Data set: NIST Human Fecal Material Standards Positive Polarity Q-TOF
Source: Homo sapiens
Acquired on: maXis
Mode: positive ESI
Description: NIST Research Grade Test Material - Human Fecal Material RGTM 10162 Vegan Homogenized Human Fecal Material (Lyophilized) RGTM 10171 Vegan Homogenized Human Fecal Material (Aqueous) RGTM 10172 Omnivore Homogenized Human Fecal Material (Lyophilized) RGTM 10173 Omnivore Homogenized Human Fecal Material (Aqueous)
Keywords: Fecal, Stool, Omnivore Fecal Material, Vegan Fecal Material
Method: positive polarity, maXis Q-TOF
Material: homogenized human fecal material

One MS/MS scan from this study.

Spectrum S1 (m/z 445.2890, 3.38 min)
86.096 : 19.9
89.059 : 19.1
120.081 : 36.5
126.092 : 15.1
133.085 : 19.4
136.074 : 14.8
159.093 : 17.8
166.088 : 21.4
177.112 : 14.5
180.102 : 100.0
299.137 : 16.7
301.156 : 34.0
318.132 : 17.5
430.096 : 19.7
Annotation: Small ions: 126.092 C7H12NO+, 89.059 C4H9O2+, 86.096 C5H12N+. No confident formula. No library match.
